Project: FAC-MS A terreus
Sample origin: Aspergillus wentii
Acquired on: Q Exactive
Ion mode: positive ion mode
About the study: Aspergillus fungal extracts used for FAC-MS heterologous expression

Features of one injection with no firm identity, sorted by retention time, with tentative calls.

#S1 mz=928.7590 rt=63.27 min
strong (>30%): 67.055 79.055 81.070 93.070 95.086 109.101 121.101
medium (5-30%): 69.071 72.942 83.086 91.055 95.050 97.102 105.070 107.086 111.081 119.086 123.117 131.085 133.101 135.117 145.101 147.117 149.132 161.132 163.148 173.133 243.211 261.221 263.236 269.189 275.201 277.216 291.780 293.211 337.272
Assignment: By mass alone: 173.133 C13H17+, 163.148 C12H19+, 161.132 C12H17+, 149.132 C11H17+, 147.117 C11H15+, 145.101 C11H13+, 135.117 C10H15+, 133.101 C10H13+, 131.085 C10H11+, 123.117 C9H15+, 119.086 C9H11+, 111.081 C7H11O+, 109.101 C8H13+, 107.086 C8H11+, 105.070 C8H9+, 97.102 C7H13+, 95.086 C7H11+, 93.070 C7H9+. No formula scored well. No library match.

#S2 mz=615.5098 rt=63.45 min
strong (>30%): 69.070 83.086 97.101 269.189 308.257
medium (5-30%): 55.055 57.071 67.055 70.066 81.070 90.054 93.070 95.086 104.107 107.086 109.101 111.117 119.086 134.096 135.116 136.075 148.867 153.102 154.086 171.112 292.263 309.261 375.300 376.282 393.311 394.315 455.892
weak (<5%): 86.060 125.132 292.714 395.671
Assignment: The ion at 308.257 would be the monomer if this is a proton-bound dimer. By mass alone: 171.112 C8H15N2O2+, 154.086 C8H12NO2+, 153.102 C8H13N2O+, 136.075 C8H10NO+, 135.116 C10H15+, 134.096 C9H12N+, 119.086 C9H11+, 111.117 C8H15+, 109.101 C8H13+, 107.086 C8H11+, 104.107 C5H14NO+, 97.101 C7H13+, 95.086 C7H11+, 93.070 C7H9+. No formula scored well. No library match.

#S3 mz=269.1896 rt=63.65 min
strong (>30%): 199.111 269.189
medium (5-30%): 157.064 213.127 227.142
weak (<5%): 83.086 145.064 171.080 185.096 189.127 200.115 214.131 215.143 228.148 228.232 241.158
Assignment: By mass alone: 171.080 C12H11O+, 157.064 C11H9O+. No formula scored well. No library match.

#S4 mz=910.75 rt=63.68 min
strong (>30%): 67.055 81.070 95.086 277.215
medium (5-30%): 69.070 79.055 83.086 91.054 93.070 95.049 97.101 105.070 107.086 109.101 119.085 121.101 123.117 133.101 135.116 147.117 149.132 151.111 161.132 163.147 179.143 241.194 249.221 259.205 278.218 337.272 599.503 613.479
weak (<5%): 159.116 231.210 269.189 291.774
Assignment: By mass alone: 161.132 C12H17+, 151.111 C10H15O+, 149.132 C11H17+, 147.117 C11H15+, 135.116 C10H15+, 133.101 C10H13+, 123.117 C9H15+, 119.085 C9H11+, 109.101 C8H13+, 107.086 C8H11+, 105.070 C8H9+, 97.101 C7H13+, 95.086 C7H11+, 95.049 C6H7O+, 93.070 C7H9+, 91.054 C7H7+, 83.086 C6H11+, 81.070 C6H9+. No formula scored well. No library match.

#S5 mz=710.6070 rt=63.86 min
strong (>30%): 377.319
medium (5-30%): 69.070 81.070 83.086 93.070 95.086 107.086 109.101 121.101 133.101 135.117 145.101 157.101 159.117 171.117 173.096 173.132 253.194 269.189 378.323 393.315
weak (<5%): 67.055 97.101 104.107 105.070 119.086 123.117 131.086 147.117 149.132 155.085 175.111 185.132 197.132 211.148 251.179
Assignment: By mass alone: 173.132 C13H17+, 171.117 C13H15+, 159.117 C12H15+, 157.101 C12H13+, 145.101 C11H13+, 135.117 C10H15+, 133.101 C10H13+, 109.101 C8H13+, 107.086 C8H11+, 95.086 C7H11+, 93.070 C7H9+. No formula scored well. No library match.

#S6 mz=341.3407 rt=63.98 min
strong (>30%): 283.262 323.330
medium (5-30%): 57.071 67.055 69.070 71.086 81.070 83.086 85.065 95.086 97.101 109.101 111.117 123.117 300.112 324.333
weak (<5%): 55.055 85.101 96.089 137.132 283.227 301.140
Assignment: By mass alone: 123.117 C9H15+, 111.117 C8H15+, 109.101 C8H13+, 97.101 C7H13+, 95.086 C7H11+, 85.065 C5H9O+, 83.086 C6H11+. No formula scored well. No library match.

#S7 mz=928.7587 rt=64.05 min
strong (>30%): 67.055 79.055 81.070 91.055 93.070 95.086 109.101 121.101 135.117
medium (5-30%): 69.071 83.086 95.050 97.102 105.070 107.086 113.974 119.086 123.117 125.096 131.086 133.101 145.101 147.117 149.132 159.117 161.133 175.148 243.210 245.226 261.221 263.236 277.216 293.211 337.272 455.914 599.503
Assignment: By mass alone: 161.133 C12H17+, 159.117 C12H15+, 149.132 C11H17+, 147.117 C11H15+, 145.101 C11H13+, 135.117 C10H15+, 133.101 C10H13+, 131.086 C10H11+, 125.096 C8H13O+, 123.117 C9H15+, 119.086 C9H11+, 109.101 C8H13+, 107.086 C8H11+, 105.070 C8H9+, 95.086 C7H11+, 93.070 C7H9+. No formula scored well. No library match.

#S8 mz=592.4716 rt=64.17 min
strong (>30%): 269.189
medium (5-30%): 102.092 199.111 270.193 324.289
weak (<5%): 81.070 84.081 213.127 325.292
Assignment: By mass alone: 102.092 C5H12NO+. No formula scored well. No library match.

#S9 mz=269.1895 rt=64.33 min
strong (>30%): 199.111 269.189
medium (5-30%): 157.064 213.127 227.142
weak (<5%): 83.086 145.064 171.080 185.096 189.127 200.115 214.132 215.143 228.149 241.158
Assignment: By mass alone: 171.080 C12H11O+, 157.064 C11H9O+. No formula scored well. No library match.

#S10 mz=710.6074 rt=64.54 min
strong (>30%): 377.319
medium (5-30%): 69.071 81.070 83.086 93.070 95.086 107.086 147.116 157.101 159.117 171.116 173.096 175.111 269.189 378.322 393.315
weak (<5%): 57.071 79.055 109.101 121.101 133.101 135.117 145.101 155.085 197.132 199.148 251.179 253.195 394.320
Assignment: By mass alone: 171.116 C13H15+, 159.117 C12H15+, 157.101 C12H13+, 147.116 C11H15+, 107.086 C8H11+, 95.086 C7H11+, 93.070 C7H9+. No formula scored well. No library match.

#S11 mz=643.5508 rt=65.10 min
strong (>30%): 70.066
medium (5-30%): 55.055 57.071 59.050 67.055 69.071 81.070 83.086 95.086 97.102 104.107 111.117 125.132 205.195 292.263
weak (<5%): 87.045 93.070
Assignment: By mass alone: 125.132 C9H17+, 111.117 C8H15+, 104.107 C5H14NO+, 97.102 C7H13+. No formula scored well. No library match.

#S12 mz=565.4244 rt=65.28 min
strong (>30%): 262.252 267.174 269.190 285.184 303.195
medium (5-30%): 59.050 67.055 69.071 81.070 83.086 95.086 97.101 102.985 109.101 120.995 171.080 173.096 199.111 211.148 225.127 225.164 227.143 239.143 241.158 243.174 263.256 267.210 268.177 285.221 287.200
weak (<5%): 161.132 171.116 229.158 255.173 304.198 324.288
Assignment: By mass alone: 109.101 C8H13+, 97.101 C7H13+. No formula scored well. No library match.

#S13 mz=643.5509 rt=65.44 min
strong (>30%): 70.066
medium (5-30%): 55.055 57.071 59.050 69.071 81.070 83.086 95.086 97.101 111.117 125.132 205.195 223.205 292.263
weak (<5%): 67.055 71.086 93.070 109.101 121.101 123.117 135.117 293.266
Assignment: By mass alone: 125.132 C9H17+, 111.117 C8H15+, 97.101 C7H13+, 95.086 C7H11+. No formula scored well. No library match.

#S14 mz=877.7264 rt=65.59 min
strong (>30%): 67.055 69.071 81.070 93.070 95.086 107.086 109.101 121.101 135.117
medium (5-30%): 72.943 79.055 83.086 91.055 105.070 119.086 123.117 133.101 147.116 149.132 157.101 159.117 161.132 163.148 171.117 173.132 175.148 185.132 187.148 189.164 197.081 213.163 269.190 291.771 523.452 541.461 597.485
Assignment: By mass alone: 173.132 C13H17+, 171.117 C13H15+, 163.148 C12H19+, 161.132 C12H17+, 159.117 C12H15+, 157.101 C12H13+, 149.132 C11H17+, 147.116 C11H15+, 135.117 C10H15+, 133.101 C10H13+, 123.117 C9H15+, 119.086 C9H11+, 109.101 C8H13+, 107.086 C8H11+, 105.070 C8H9+, 95.086 C7H11+, 93.070 C7H9+, 91.055 C7H7+. No formula scored well. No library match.

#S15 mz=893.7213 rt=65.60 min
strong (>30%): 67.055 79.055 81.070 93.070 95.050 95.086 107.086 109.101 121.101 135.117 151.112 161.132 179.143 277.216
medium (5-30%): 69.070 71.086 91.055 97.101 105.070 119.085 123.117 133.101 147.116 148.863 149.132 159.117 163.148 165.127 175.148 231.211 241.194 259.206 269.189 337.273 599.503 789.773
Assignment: By mass alone: 163.148 C12H19+, 161.132 C12H17+, 159.117 C12H15+, 151.112 C10H15O+, 149.132 C11H17+, 147.116 C11H15+, 135.117 C10H15+, 133.101 C10H13+, 123.117 C9H15+, 119.085 C9H11+, 109.101 C8H13+, 107.086 C8H11+, 105.070 C8H9+, 97.101 C7H13+, 95.086 C7H11+, 95.050 C6H7O+, 93.070 C7H9+, 91.055 C7H7+. No formula scored well. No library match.

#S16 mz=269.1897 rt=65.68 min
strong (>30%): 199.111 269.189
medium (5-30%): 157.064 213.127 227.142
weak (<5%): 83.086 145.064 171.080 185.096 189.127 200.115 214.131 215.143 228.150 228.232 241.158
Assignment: By mass alone: 171.080 C12H11O+, 157.064 C11H9O+. No formula scored well. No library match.
